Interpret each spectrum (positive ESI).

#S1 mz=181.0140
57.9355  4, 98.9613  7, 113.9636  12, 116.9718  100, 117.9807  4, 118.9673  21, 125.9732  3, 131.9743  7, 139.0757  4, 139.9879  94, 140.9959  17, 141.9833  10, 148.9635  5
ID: Reads as inorganic or metal-containing ion. Confidence 0.80. RT 386 s.

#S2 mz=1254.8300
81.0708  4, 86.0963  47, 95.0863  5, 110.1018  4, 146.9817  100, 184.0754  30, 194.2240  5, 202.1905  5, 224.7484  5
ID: Fragments with one fitting formula: 95.0863 C7H11+, 86.0963 C5H12N+. RT 388 s.

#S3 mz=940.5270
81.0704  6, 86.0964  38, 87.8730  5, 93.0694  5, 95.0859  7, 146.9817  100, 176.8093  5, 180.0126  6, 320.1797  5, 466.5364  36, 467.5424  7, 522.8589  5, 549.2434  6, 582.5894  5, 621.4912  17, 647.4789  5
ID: Fragments with one fitting formula: 95.0859 C7H11+, 86.0964 C5H12N+, 81.0704 C6H9+. Commonly read as 86.0964 (leucine or isoleucine immonium), though other structures fit. RT 388 s.

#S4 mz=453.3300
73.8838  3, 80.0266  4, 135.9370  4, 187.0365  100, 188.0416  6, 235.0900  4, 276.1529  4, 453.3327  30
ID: Tentative composition C28H46NaO3+. Another ion of the same compound would help confirm this. Confidence 0.63. RT 389 s.
Peak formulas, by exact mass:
- 187.0365: C9H8NaO3+
- 453.3327: C28H46NaO3+ (precursor)

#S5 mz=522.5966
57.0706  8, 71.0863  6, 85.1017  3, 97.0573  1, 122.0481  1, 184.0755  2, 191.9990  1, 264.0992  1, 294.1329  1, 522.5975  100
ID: Tentative composition C36H76N+. Class: Organonitrogen compounds. A better scan would help confirm this. Confidence 0.69. RT 389 s.
Peak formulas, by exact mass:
- 57.0706: C4H9+
- 71.0863: C5H11+
- 85.1017: C6H13+
- 522.5975: C36H76N+ (precursor)

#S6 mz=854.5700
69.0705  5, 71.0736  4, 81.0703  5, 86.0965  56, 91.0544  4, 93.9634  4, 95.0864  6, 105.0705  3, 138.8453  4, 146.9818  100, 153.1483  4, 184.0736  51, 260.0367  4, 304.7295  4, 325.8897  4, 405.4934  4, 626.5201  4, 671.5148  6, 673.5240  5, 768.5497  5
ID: Tentatively the lipid PC 40:7 (C48H82NO8P, [M+Na]+). Confidence 0.59. RT 391 s.
Peak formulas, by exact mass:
- 69.0705: C5H9+
- 81.0703: C6H9+
- 86.0965: C5H12N+
- 91.0544: C7H7+
- 95.0864: C7H11+
- 146.9818: C2H5NaO4P+

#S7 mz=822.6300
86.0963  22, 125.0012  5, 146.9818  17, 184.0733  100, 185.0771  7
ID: Likely the lipid PC O-40:5 (C48H88NO7P, [M+H]+). Confidence 0.88. RT 392 s.
Peak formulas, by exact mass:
- 86.0963: C5H12N+
- 184.0733: C5H15NO4P+

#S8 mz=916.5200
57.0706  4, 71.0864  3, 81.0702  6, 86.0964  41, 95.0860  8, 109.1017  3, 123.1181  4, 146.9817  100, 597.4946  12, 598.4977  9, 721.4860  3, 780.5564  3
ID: Fragments with one fitting formula: 95.0860 C7H11+, 86.0964 C5H12N+, 81.0702 C6H9+. Commonly read as 86.0964 (leucine or isoleucine immonium), though other structures fit. RT 398 s.

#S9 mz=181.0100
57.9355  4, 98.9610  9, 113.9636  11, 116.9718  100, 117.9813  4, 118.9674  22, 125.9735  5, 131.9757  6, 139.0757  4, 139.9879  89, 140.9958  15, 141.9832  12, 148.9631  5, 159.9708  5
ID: Reads as inorganic or metal-containing ion. A better scan would help confirm this. Confidence 0.75. RT 400 s.

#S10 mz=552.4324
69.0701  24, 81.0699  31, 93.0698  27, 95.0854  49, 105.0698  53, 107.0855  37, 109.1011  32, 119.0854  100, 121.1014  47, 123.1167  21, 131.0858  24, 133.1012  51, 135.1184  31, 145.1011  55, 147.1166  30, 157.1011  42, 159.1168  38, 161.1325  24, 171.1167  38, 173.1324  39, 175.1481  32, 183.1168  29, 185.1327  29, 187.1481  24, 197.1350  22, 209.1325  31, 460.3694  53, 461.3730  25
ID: Fragments with one fitting formula: 173.1324 C13H17+, 171.1167 C13H15+, 161.1325 C12H17+, 159.1168 C12H15+, 157.1011 C12H13+, 147.1166 C11H15+, 145.1011 C11H13+, 133.1012 C10H13+, 131.0858 C10H11+, 123.1167 C9H15+, 121.1014 C9H13+, 119.0854 C9H11+, 109.1011 C8H13+, 107.0855 C8H11+, 105.0698 C8H9+, 95.0854 C7H11+, 93.0698 C7H9+, 81.0699 C6H9+, 69.0701 C5H9+. RT 401 s.

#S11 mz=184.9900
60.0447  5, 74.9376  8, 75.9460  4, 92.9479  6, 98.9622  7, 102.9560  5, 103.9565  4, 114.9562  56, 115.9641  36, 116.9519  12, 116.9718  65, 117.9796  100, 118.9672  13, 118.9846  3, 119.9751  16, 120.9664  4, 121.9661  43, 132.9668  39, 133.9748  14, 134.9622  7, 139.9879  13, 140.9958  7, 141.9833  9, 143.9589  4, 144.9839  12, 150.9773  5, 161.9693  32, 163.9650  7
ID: Reads as inorganic or metal-containing ion. Confidence 0.80. RT 401 s.

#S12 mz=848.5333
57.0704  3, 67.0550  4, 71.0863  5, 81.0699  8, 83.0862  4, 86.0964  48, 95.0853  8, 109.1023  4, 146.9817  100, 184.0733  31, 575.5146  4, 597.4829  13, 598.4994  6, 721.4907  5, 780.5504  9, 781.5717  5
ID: Fragments with one fitting formula: 95.0853 C7H11+, 86.0964 C5H12N+, 81.0699 C6H9+, 71.0863 C5H11+. RT 402 s.

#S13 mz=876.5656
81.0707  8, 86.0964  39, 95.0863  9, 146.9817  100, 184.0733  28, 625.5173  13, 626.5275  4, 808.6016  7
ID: Fragments with one fitting formula: 95.0863 C7H11+, 86.0964 C5H12N+, 81.0707 C6H9+. RT 403 s.

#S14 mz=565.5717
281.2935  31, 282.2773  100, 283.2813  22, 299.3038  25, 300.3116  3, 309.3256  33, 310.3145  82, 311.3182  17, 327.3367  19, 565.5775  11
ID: [M+H]+ of C36H72N2O2; probably N-[2-(hexadecanoylamino)ethyl]octadecanamide, CCCCCCCCCCCCCCCCCC(=O)NCCNC(=O)CCCCCCCCCCCCCCC or a near isomer. Confidence 0.73. RT 404 s.
Possible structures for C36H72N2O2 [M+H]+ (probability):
- N-[2-(hexadecanoylamino)ethyl]octadecanamide, CCCCCCCCCCCCCCCCCC(=O)NCCNC(=O)CCCCCCCCCCCCCCC (0.73)
- something else (0.27)
Peak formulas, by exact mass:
- 281.2935: C18H37N2+
- 282.2773: C18H36NO+
- 299.3038: C18H39N2O+
- 309.3256: C20H41N2+
- 327.3367: C20H43N2O+

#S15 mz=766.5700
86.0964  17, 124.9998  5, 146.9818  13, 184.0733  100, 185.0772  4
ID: Tentative composition C44H81NO7P+. Class: Glycerophospholipids. Confidence 0.79. RT 405 s.
Peak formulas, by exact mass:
- 86.0964: C5H12N+
- 124.9998: C2H6O4P+
- 184.0733: C5H15NO4P+

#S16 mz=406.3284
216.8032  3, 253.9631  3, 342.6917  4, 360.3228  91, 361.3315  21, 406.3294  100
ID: Tentative composition C25H44NO3+. A better scan would help confirm this. RT 407 s.

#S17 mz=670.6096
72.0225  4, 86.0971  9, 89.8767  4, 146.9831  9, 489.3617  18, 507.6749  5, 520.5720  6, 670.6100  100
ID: The ion is C42H81NNaO3+. Another ion of the same compound would help confirm this. RT 408 s.

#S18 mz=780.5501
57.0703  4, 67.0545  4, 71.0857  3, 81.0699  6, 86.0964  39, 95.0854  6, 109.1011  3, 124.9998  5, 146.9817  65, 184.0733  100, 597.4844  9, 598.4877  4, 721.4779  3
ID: Tentatively the lipid PC 36:5 (C44H78NO8P, [M+H]+). Confidence 0.68. RT 408 s.
Peak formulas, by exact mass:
- 67.0545: C5H7+
- 81.0699: C6H9+
- 86.0964: C5H12N+
- 95.0854: C7H11+
- 124.9998: C2H6O4P+
- 184.0733: C5H15NO4P+

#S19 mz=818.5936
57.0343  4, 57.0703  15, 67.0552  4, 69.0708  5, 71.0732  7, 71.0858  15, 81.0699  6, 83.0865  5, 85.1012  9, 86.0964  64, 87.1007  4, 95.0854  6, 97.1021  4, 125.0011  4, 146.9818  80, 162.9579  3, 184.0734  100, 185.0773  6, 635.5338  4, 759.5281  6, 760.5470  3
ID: Tentatively the lipid PC 36:2;O2 (C44H84NO10P, [M+H]+). Confidence 0.61. RT 410 s.
Peak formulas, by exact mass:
- 57.0343: C3H5O+
- 57.0703: C4H9+
- 69.0708: C5H9+
- 71.0858: C5H11+
- 81.0699: C6H9+
- 83.0865: C6H11+
- 85.1012: C6H13+
- 86.0964: C5H12N+
- 95.0854: C7H11+
- 97.1021: C7H13+
- 184.0734: C5H15NO4P+

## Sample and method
Sample origin: Homo sapiens
MS platform: Q Exactive
Preparation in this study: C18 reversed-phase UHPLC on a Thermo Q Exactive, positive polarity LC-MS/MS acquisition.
Material: blood plasma
Method: C18 RP-UHPLC, positive mode, Q Exactive
Dataset: ONR HumanStudy
